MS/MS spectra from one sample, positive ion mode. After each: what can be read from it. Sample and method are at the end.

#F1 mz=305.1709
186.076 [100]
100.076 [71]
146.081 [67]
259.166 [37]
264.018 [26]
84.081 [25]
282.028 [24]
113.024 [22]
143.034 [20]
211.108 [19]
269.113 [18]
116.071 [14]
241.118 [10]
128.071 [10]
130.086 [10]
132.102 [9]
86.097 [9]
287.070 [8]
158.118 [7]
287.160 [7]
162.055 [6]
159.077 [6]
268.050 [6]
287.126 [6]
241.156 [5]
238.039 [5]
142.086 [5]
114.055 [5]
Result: Best ion formula, uncertain: C13H25N2O6+. This spectrum alone may not be enough to confirm it. Eluted at 0.4 min.
Assigned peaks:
84.081 C5H10N+
86.097 C5H12N+
100.076 C5H10NO+
113.024 C5H5O3+
114.055 C5H8NO2+
116.071 C5H10NO2+
128.071 C6H10NO2+
130.086 C6H12NO2+
132.102 C6H14NO2+
142.086 C7H12NO2+
143.034 C6H7O4+
146.081 C6H12NO3+
158.118 C8H16NO2+
159.077 C6H11N2O3+
162.055 C9H8NO2+
186.076 C8H12NO4+
211.108 C10H15N2O3+
241.118 C11H17N2O4+
241.156 C12H21N2O3+
259.166 C12H23N2O4+
287.160 C13H23N2O5+

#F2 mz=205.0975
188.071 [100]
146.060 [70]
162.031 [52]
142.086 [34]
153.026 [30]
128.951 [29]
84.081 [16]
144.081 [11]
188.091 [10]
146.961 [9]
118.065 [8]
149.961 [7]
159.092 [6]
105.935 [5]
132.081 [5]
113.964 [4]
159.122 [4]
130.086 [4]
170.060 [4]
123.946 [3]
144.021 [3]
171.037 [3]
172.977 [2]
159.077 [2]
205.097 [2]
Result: Likely formula C11H12N2O2 ([M+H]+, ion C11H13N2O2+). Eluted at 0.4 min.
Chance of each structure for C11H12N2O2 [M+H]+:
0.29 Tryptophan, NC(Cc1c[nH]c2ccccc12)C(=O)O
0.15 2-(1H-indol-3-ylmethylamino)acetic acid, O=C(O)CNCc1c[nH]c2ccccc12
0.56 not listed
Assigned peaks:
84.081 C5H10N+
118.065 C8H8N+
132.081 C9H10N+
144.081 C10H10N+
146.060 C9H8NO+
159.092 C10H11N2+
188.071 C11H10NO2+
205.097 C11H13N2O2+ precursor

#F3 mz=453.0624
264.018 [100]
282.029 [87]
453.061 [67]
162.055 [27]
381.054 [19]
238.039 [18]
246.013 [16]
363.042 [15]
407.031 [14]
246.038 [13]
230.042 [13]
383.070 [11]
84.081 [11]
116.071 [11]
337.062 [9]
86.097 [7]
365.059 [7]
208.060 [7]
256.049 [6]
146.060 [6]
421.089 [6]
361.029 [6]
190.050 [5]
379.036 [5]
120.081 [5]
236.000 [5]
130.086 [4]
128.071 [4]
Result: Small ions: 120.081 C8H10N+, 116.071 C5H10NO2+, 84.081 C5H10N+. Eluted at 0.4 min.

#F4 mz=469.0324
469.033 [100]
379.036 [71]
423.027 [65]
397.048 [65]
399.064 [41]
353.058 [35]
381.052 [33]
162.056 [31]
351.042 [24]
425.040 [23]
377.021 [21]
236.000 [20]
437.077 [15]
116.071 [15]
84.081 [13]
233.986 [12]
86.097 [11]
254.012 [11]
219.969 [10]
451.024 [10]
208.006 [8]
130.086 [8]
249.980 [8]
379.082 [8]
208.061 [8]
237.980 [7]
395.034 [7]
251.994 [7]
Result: Precursor loses H2O to 451.024, CH2O2 to 423.027. Small ions: 130.086 C6H12NO2+, 116.071 C5H10NO2+, 86.097 C5H12N+, 84.081 C5H10N+. Eluted at 0.4 min.

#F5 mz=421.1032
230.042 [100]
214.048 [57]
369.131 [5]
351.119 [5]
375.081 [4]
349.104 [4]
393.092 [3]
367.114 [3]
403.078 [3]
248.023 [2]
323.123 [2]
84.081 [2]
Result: Candidate ion formulas, none certain: C17H22N2NaO7S+ 0.10. Eluted at 0.4 min.

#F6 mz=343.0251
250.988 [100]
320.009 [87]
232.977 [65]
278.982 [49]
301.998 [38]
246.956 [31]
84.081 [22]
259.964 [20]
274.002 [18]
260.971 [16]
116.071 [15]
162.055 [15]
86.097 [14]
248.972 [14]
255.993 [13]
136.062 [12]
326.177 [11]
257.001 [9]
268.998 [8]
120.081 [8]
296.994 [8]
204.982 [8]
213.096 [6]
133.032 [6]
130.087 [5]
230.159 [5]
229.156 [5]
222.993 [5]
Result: Small ions: 136.062 C5H6N5+, 130.087 C6H12NO2+, 120.081 C8H10N+, 116.071 C5H10NO2+, 86.097 C5H12N+, 84.081 C5H10N+. Eluted at 0.4 min.

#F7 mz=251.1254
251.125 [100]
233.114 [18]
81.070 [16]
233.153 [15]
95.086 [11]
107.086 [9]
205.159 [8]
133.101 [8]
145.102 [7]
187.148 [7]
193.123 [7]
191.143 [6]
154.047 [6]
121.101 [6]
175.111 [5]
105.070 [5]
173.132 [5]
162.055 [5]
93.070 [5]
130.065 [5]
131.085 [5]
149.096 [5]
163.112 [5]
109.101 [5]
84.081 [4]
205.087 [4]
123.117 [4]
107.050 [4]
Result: Small ions: 130.065 C9H8N+, 123.117 C9H15+, 109.101 C8H13+, 107.086 C8H11+, 95.086 C7H11+, 93.070 C7H9+, 84.081 C5H10N+, 81.070 C6H9+. Eluted at 0.5 min.

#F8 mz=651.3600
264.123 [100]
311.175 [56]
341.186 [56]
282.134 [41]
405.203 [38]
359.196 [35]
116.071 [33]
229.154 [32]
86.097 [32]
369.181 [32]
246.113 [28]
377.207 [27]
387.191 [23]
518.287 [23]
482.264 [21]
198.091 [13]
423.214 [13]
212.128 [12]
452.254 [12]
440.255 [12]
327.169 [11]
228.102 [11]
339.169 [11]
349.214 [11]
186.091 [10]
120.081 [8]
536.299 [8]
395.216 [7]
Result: Likely formula C32H50N4O10 ([M+H]+, ion C32H51N4O10+). Likely class: Carboxylic acids and derivatives. Eluted at 4.0 min.
Assigned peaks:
86.097 C5H12N+
116.071 C5H10NO2+
120.081 C8H10N+
186.091 C12H12NO+
198.091 C13H12NO+
212.128 C11H18NO3+
228.102 C14H14NO2+
229.154 C11H21N2O3+
246.113 C14H16NO3+
264.123 C14H18NO4+
282.134 C14H20NO5+
311.175 C19H23N2O2+
327.169 C16H25NO6+•
339.169 C17H25NO6+•
341.186 C20H25N2O3+
349.214 C19H29N2O4+
359.196 C20H27N2O4+
369.181 C21H25N2O4+
387.191 C18H29NO8+•
405.203 C21H29N2O6+
423.214 C21H31N2O7+
440.255 C25H34N3O4+
482.264 C24H38N2O8+•
518.287 C27H40N3O7+

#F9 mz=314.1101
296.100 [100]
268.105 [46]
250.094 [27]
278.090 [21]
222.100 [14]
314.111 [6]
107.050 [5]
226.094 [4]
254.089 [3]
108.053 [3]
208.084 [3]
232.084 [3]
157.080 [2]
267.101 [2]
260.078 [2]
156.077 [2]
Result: Best ion formula, uncertain: C18H17O5+. What was isolated is the M+1 isotope of that ion. Eluted at 4.0 min.

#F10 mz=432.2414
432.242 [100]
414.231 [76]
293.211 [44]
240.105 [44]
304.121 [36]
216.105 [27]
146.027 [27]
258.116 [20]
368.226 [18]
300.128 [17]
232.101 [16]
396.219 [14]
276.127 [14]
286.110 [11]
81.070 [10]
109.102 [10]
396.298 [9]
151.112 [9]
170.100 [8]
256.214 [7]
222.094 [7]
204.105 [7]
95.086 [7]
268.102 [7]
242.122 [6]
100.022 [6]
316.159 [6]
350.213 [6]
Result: Likely formula C21H37NO6S ([M+H]+, ion C21H38NO6S+). Eluted at 4.5 min.
Assigned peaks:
81.070 C6H9+
95.086 C7H11+
100.022 C4H6NS+
109.102 C8H13+
146.027 C5H8NO2S+
151.112 C10H15O+
170.100 C9H16NS+
204.105 C9H18NO2S+
216.105 C10H18NO2S+
222.094 C12H16NOS+
232.101 C10H18NO3S+
240.105 C12H18NO2S+
242.122 C12H20NO2S+
258.116 C12H20NO3S+
276.127 C12H22NO4S+
293.211 C18H29O3+
300.128 C14H22NO4S+
304.121 C13H22NO5S+
316.159 C15H26NO4S+
368.226 C20H34NO3S+
414.231 C21H36NO5S+
432.242 C21H38NO6S+ precursor

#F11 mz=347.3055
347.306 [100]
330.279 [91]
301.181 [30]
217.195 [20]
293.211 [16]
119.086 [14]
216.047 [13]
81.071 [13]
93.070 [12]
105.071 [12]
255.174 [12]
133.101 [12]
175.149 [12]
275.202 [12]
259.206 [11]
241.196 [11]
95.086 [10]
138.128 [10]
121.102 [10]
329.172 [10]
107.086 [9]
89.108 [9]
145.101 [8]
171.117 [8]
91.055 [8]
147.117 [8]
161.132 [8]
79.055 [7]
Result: Tentatively the lipid FA 18:4 amide of putrescine (C22H38N2O, [M+H]+). Eluted at 4.8 min.
Assigned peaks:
79.055 C6H7+
81.071 C6H9+
89.108 C4H13N2+
91.055 C7H7+
93.070 C7H9+
95.086 C7H11+
105.071 C8H9+
107.086 C8H11+
119.086 C9H11+
133.101 C10H13+
138.128 C9H16N+
145.101 C11H13+
147.117 C11H15+
161.132 C12H17+
171.117 C13H15+
175.149 C13H19+
217.195 C16H25+
259.206 C18H27O+
330.279 C22H36NO+
347.306 C22H39N2O+ precursor

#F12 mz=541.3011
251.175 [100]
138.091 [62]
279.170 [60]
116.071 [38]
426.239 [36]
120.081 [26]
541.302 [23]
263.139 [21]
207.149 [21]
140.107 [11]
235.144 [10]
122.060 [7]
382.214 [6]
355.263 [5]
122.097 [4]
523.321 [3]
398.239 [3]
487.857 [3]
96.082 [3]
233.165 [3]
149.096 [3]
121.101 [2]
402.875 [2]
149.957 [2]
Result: Likely formula C29H40N4O6 ([M+H]+, ion C29H41N4O6+). Eluted at 5.0 min.
Assigned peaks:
116.071 C5H10NO2+
120.081 C8H10N+
122.060 C7H8NO+
138.091 C8H12NO+
140.107 C8H14NO+
207.149 C12H19N2O+
235.144 C13H19N2O2+
251.175 C14H23N2O2+
263.139 C14H19N2O3+
279.170 C15H23N2O3+
382.214 C22H28N3O3+
426.239 C24H32N3O4+
541.302 C29H41N4O6+ precursor

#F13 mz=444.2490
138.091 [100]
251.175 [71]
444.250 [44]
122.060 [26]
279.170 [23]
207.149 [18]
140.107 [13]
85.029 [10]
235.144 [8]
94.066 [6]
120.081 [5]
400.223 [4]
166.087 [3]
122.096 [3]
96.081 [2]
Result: Candidate ion formulas, none certain: C24H34N3O5+ 0.79. The first would be C24H33N3O5 as [M+H]+. Assuming C24H34N3O5+: fragment formulas: 400.223 C22H30N3O4+, 279.170 C15H23N2O3+, 251.175 C14H23N2O2+, 235.144 C13H19N2O2+, 207.149 C12H19N2O+, 140.107 C8H14NO+, 138.091 C8H12NO+, 122.060 C7H8NO+, 120.081 C8H10N+, 94.066 C6H8N+, 85.029 C4H5O2+. Eluted at 5.0 min.

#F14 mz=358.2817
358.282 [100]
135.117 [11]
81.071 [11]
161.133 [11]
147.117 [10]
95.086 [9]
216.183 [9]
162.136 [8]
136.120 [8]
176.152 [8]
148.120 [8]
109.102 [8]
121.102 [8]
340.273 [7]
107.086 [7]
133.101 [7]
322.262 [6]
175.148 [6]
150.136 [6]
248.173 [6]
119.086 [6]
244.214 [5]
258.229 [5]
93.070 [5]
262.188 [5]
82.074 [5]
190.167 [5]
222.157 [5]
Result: Precursor loses H2O to 340.273, 2 H2O to 322.262. Small ions: 161.133 C12H17+, 147.117 C11H15+, 135.117 C10H15+, 133.101 C10H13+, 119.086 C9H11+, 109.102 C8H13+, 107.086 C8H11+, 95.086 C7H11+, 93.070 C7H9+, 81.071 C6H9+. Eluted at 5.2 min.

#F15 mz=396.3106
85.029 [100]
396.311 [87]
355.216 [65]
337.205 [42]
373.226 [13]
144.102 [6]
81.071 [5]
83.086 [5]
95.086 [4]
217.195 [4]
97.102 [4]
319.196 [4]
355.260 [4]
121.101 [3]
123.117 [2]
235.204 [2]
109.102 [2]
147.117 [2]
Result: The ion is C23H42NO4+. Eluted at 5.3 min.

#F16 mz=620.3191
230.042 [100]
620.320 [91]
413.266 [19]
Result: Candidate ion formulas, none certain: C29H51NO11P+ 0.52; C34H47NNaO8+ 0.11. The first would be C29H50NO11P as [M+H]+. Assuming C29H51NO11P+: peaks explained: 413.266 C19H42O7P+, 230.042 C5H13NO7P+. Eluted at 5.6 min.

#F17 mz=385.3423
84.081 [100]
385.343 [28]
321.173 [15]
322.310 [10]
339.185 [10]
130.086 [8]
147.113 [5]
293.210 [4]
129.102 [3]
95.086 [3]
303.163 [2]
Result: Likely formula C22H44N2O3 ([M+H]+, ion C22H45N2O3+). Likely class: Carboxylic acids and derivatives. Eluted at 5.7 min.
Chance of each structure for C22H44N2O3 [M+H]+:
0.18 2-amino-6-(hexadecanoylamino)hexanoic acid, CCCCCCCCCCCCCCCC(=O)NCCCCC(N)C(=O)O
0.12 Lys-C16:0, CCCCCCCCCCCCCCCC(=O)NC(CCCCN)C(=O)O
0.70 not listed
Assigned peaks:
84.081 C5H10N+
130.086 C6H12NO2+
147.113 C6H15N2O2+
385.343 C22H45N2O3+ precursor

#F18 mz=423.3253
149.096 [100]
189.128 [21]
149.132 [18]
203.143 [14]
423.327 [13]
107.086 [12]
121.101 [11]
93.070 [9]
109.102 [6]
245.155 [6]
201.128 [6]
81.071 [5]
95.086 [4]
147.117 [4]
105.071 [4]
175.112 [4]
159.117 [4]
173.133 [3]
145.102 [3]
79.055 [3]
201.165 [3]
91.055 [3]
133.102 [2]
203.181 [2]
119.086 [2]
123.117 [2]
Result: Candidate ion formulas, none certain: C29H43O2+ 0.89. Assuming C29H43O2+: assigned ions: 245.155 C16H21O2+, 203.143 C14H19O+, 201.128 C14H17O+, 189.128 C13H17O+, 149.132 C11H17+, 149.096 C10H13O+, 109.102 C8H13+, 107.086 C8H11+, 95.086 C7H11+, 93.070 C7H9+, 81.071 C6H9+. Eluted at 5.8 min.

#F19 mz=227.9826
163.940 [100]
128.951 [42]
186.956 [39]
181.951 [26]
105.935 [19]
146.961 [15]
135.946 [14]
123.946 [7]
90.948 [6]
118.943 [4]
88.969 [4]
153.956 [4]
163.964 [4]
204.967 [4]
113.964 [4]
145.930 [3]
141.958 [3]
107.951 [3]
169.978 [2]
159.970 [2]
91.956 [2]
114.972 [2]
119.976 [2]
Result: Reads as inorganic or metal-containing ion. Eluted at 6.1 min.

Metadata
Organism: Mus musculus
MS platform: Q Exactive
Extract: methanol-water (4:1)
Diet phase: returned to normal diet
Treatment: iron-deficient diet
Health: healthy
Method: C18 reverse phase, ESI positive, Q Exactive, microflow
Material: feces
Time: day 0
Title: 09182020 Mouse diet study microflow
Accession: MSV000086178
